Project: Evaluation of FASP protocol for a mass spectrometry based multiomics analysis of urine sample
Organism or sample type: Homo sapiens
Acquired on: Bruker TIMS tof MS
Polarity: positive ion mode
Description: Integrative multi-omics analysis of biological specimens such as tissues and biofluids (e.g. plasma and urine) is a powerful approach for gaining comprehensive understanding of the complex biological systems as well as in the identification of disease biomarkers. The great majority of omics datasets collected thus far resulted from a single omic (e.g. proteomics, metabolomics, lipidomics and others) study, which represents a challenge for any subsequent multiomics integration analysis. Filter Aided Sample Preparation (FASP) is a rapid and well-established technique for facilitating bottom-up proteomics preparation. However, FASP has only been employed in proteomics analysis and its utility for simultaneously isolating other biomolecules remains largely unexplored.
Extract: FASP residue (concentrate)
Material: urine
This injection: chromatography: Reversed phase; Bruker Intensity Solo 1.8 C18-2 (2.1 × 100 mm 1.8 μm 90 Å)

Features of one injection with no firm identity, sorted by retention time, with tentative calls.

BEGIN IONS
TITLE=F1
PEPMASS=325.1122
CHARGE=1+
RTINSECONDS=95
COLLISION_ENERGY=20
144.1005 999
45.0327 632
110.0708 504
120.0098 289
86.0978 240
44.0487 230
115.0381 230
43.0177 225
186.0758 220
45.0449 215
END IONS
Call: Small ions: 115.0381 C5H7O3+, 110.0708 C5H8N3+, 45.0327 C2H5O+, 43.0177 C2H3O+. Commonly read as 110.0708 (histidine immonium), though other structures fit. Formula: undetermined. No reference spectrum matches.

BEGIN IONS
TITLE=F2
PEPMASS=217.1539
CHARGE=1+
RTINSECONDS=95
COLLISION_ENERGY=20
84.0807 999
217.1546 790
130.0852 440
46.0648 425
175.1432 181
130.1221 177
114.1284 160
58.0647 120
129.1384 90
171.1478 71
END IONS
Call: Tentatively N2-acetyl,N6,N6-dimethyllysine, CC(=O)NC(CCCCN(C)C)C(=O)O (C10H20N2O3, [M+H]+). (p = 0.64).
Peak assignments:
- 46.0648 = C2H8N+
- 58.0647 = C3H8N+
- 84.0807 = C5H10N+
- 129.1384 = C7H17N2+
- 130.0852 = C6H12NO2+
- 130.1221 = C7H16NO+
- 171.1478 = C9H19N2O+
- 175.1432 = C8H19N2O2+
- 217.1546 = precursor
Candidates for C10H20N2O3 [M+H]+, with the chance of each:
- N2-acetyl,N6,N6-dimethyllysine, CC(=O)NC(CCCCN(C)C)C(=O)O: 64%
- something else: 36%

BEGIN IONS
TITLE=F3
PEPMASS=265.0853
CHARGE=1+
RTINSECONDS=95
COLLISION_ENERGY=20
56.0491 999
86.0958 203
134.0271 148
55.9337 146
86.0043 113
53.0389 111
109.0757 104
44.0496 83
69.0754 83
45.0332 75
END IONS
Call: Small ions: 109.0757 C6H9N2+, 86.0958 C5H12N+, 56.0491 C3H6N+, 53.0389 C4H5+, 45.0332 C2H5O+, 44.0496 C2H6N+. Commonly read as 86.0958 (leucine or isoleucine immonium), though other structures fit. Candidate ion formulas, none certain: C10H13N6OS+ (60% of fragment height). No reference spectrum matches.

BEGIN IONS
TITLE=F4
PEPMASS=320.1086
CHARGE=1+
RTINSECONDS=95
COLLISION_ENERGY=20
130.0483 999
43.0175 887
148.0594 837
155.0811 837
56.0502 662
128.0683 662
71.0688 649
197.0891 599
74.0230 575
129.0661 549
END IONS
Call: Small ions: 155.0811 C7H11N2O2+, 74.0230 C2H4NO2+, 43.0175 C2H3O+. Candidate ion formulas, none certain: C12H14N7O4+ (49% of fragment height). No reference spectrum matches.

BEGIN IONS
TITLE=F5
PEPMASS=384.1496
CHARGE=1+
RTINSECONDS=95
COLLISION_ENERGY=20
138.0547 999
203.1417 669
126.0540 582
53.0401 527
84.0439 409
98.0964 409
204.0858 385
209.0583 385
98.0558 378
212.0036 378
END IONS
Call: Ion formula probably C14H26NO11+.

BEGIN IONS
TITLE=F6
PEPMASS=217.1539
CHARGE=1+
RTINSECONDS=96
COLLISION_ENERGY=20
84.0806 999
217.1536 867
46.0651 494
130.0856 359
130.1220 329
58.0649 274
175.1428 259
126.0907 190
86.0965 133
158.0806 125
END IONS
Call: Tentatively N2-acetyl,N6,N6-dimethyllysine, CC(=O)NC(CCCCN(C)C)C(=O)O (C10H20N2O3, [M+H]+). Class: Carboxylic acids and derivatives. (p = 0.65).
Peak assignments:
- 46.0651 = C2H8N+
- 58.0649 = C3H8N+
- 84.0806 = C5H10N+
- 86.0965 = C5H12N+
- 126.0907 = C7H12NO+
- 130.0856 = C6H12NO2+
- 130.1220 = C7H16NO+
- 158.0806 = C7H12NO3+
- 175.1428 = C8H19N2O2+
- 217.1536 = precursor
Candidates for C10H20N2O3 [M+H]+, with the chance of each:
- N2-acetyl,N6,N6-dimethyllysine, CC(=O)NC(CCCCN(C)C)C(=O)O: 65%
- something else: 35%

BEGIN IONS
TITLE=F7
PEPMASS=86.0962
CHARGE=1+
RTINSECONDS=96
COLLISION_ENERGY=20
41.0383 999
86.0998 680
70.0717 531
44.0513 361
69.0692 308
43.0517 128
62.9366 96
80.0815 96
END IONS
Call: Losses from the precursor: NH3 to 69.0692, C2H7N to 41.0383. Small ions: 69.0692 C5H9+, 41.0383 C3H5+. Formula: undetermined. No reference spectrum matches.

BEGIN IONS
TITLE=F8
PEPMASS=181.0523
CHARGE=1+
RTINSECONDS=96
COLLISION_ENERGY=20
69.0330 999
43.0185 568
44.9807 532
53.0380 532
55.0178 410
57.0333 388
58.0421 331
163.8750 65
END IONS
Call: Ion formula probably C6H13O4S+. This scan alone may not settle the call. (p = 0.73).
Peak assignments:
- 43.0185 = C2H3O+
- 53.0380 = C4H5+
- 55.0178 = C3H3O+
- 57.0333 = C3H5O+
- 69.0330 = C4H5O+

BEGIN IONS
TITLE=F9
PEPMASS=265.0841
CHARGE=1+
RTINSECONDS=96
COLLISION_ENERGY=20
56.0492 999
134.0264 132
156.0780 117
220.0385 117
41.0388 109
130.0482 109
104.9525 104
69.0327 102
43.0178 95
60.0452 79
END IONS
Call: Small ions: 56.0492 C3H6N+, 43.0178 C2H3O+, 41.0388 C3H5+. Candidate ion formulas, none certain: C9H17N2O5S+ (62% of fragment height). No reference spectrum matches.

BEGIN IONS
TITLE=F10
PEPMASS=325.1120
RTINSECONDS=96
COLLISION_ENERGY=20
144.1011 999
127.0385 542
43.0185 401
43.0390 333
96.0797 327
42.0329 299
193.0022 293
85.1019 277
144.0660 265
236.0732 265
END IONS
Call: Ion formula probably C12H21O10+. This scan alone may not settle the call. Much of the strong signal is not assigned to this ion.

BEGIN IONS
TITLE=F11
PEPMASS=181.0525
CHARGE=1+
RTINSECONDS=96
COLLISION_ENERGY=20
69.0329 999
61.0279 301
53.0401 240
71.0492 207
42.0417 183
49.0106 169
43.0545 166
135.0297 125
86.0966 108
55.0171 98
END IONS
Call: Losses from the precursor: C5H8O4 to 49.0106. Small ions: 71.0492 C4H7O+, 61.0279 C2H5O2+, 43.0545 C3H7+. Formula: undetermined. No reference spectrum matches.

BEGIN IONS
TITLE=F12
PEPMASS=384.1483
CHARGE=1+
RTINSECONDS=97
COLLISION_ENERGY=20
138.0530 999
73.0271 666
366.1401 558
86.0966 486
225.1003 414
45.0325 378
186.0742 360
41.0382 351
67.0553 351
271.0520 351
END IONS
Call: Ion formula probably C14H26NO11+. This scan alone may not settle the call.

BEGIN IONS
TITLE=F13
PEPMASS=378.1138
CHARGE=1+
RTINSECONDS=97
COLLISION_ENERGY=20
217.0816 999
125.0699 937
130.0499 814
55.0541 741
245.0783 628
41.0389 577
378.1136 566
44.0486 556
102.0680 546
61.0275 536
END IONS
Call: Small ions: 130.0499 C5H8NO3+, 55.0541 C4H7+, 41.0389 C3H5+. Formula: undetermined. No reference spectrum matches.

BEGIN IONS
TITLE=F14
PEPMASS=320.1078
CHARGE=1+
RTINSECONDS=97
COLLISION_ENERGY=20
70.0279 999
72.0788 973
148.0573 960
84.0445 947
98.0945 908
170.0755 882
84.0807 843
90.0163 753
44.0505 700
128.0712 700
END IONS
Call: Small ions: 84.0807 C5H10N+, 84.0445 C4H6NO+, 70.0279 C3H4NO+. Commonly read as 84.0807 (lysine or pipecolate immonium), 84.0445 (glutamate or glutamine fragment), though other structures fit. Formula: undetermined. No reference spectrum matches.

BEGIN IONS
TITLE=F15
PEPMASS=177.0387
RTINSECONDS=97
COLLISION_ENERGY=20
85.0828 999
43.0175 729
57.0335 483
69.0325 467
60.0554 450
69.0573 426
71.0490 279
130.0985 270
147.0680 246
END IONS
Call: Composition C6H9O6+; not identified further. Much of the strong signal is not assigned to this ion.

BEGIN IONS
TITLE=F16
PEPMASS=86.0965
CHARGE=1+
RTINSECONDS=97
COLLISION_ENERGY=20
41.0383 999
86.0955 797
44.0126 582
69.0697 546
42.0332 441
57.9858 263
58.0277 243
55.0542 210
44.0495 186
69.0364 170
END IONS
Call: Ion formula probably C5H12N+. May be an in-source fragment. (p = 0.58).
Peak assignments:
- 41.0383 = C3H5+
- 42.0332 = C2H4N+
- 44.0495 = C2H6N+
- 55.0542 = C4H7+
- 69.0697 = C5H9+
- 86.0955 = precursor

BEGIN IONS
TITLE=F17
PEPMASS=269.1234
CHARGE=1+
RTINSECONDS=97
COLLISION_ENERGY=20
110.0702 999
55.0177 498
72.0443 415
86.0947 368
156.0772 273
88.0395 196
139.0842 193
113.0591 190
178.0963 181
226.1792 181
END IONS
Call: Tentatively N-Acetyl-L-carnosine, CC(=O)NCCC(=O)NC(Cc1cnc[nH]1)C(=O)O (C11H16N4O4, [M+H]+). (p = 0.57).
Peak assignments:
- 55.0177 = C3H3O+
- 72.0443 = C3H6NO+
- 88.0395 = C3H6NO2+
- 110.0702 = C5H8N3+
- 113.0591 = C6H9O2+
- 178.0963 = C9H12N3O+
Candidates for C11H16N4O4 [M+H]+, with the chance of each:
- N-Acetyl-L-carnosine, CC(=O)NCCC(=O)NC(Cc1cnc[nH]1)C(=O)O: 57%
- Histidylhydroxyproline, NC(Cc1c[nH]cn1)C(=O)N1CC(O)CC1C(=O)O: 5%
- something else: 38%

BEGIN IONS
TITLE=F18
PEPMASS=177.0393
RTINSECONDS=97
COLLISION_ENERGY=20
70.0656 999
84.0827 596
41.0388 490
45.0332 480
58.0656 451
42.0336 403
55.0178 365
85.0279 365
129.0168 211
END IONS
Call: Small ions: 85.0279 C4H5O2+, 55.0178 C3H3O+, 45.0332 C2H5O+, 42.0336 C2H4N+, 41.0388 C3H5+. Formula: undetermined. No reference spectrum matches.

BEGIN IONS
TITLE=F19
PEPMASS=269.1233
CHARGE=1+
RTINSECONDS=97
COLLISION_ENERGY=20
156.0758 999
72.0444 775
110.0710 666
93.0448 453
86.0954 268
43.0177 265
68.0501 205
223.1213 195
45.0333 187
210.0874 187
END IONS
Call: [M+H]+ of C11H16N4O4; a weak lead is N-Acetyl-L-carnosine, CC(=O)NCCC(=O)NC(Cc1cnc[nH]1)C(=O)O or something close to it. (p = 0.57).
Peak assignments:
- 43.0177 = C2H3O+
- 45.0333 = C2H5O+
- 68.0501 = C4H6N+
- 72.0444 = C3H6NO+
- 86.0954 = C5H12N+
- 93.0448 = C5H5N2+
- 110.0710 = C5H8N3+
- 156.0758 = C6H10N3O2+
- 210.0874 = C9H12N3O3+
Candidates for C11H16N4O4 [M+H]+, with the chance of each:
- N-Acetyl-L-carnosine, CC(=O)NCCC(=O)NC(Cc1cnc[nH]1)C(=O)O: 21%
- Hydroxyprolyl-Histidine, O=C(O)C(Cc1cnc[nH]1)NC(=O)C1CC(O)CN1: 5%
- something else: 74%

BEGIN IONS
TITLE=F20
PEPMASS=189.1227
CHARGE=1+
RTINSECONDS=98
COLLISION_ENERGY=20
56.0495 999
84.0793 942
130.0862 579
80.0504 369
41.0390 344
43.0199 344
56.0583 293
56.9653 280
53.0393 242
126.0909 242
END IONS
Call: C8H17N2O3+; most likely C8H16N2O3 as [M+H]+. No structure assigned.

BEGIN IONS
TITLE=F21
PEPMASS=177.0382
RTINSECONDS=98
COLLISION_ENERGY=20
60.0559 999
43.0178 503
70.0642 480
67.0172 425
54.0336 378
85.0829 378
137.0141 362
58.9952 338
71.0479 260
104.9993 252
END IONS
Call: Small ions: 54.0336 C3H4N+, 43.0178 C2H3O+. Formula: undetermined. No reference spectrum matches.

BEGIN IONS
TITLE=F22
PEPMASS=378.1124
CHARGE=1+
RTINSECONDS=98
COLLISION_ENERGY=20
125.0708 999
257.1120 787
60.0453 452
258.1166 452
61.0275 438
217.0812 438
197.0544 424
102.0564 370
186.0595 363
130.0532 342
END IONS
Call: Small ions: 125.0708 C6H9N2O+. Formula: undetermined. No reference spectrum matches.

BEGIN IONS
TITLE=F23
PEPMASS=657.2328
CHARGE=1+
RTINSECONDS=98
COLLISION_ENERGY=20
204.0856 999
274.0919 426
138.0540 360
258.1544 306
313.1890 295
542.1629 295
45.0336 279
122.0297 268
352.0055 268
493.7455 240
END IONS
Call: Ion formula probably C25H41N2O18+. Class: Organooxygen compounds. (p = 0.90).
Peak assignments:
- 45.0336 = C2H5O+
- 138.0540 = C7H8NO2+
- 204.0856 = C8H14NO5+
- 274.0919 = C11H16NO7+
- 313.1890 = C19H25N2O2+
- 352.0055 = C14H8O11+•
- 542.1629 = C24H30O14+•
Candidates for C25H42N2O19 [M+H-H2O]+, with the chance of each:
- 6'-SLN, CC(=O)NC1C(O)OC(CO)C(OC2OC(COC3(C(=O)O)CC(O)C(NC(C)=O)C(C(O)C(O)CO)O3)C(O)C(O)C2O)C1O: 8%
- Adgggg, CC(=O)NC1C(O)CC(OC2C(O)C(CO)OC(OC3C(O)C(CO)OC(O)C3NC(C)=O)C2O)(C(=O)O)OC1C(O)C(O)CO: 6%
- CC(=O)NC1C(O)CC(OCC2OC(OC3C(O)C(CO)OC(O)C3NC(C)=O)C(O)C(O)C2O)(C(=O)O)OC1C(O)C(O)CO: 3%
- something else: 83%

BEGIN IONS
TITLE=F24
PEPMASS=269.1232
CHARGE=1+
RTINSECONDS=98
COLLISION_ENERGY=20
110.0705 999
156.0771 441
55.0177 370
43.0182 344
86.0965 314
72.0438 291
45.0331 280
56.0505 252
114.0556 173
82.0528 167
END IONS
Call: [M+H]+ of C11H16N4O4, probably N-Acetyl-L-carnosine, CC(=O)NCCC(=O)NC(Cc1cnc[nH]1)C(=O)O. (p = 0.74).
Peak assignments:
- 43.0182 = C2H3O+
- 45.0331 = C2H5O+
- 55.0177 = C3H3O+
- 72.0438 = C3H6NO+
- 86.0965 = C5H12N+
- 110.0705 = C5H8N3+ histidine immonium
Candidates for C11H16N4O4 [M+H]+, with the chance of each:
- N-Acetyl-L-carnosine, CC(=O)NCCC(=O)NC(Cc1cnc[nH]1)C(=O)O: 74%
- something else: 26%

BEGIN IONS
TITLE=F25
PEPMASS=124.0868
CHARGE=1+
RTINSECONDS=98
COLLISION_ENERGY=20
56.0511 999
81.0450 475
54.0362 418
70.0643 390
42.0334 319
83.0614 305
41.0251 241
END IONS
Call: Composition C6H10N3+; not identified further. This scan alone may not settle the call.

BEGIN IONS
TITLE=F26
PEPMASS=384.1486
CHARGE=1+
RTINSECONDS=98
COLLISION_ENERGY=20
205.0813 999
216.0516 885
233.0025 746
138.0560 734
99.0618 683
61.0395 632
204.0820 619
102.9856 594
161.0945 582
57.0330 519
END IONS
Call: Ion formula probably C14H26NO11+. This scan alone may not settle the call. Much of the strong signal is not assigned to this ion.

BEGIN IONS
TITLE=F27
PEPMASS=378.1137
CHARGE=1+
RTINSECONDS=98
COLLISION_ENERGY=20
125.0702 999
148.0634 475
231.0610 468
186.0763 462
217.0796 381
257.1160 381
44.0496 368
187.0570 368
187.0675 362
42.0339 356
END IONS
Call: Small ions: 125.0702 C6H9N2O+, 44.0496 C2H6N+, 42.0339 C2H4N+. Formula: undetermined. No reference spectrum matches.

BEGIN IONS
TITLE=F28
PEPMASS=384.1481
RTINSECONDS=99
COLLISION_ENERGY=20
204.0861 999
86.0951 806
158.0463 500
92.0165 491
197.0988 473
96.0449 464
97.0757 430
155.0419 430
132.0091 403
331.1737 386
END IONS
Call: Ion formula probably C14H26NO11+. This scan alone may not settle the call.

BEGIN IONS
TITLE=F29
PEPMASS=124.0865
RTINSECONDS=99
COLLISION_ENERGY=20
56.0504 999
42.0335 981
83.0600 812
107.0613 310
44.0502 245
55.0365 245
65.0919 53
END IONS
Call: Composition C6H10N3+; not identified further. This scan alone may not settle the call. (p = 0.98).
Peak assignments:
- 42.0335 = C2H4N+
- 44.0502 = C2H6N+
- 83.0600 = C4H7N2+

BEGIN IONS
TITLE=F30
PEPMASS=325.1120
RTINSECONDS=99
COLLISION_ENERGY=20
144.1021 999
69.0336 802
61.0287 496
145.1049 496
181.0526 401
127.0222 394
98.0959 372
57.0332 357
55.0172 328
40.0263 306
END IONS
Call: Ion formula probably C12H21O10+. This scan alone may not settle the call. Much of the strong signal is not assigned to this ion.
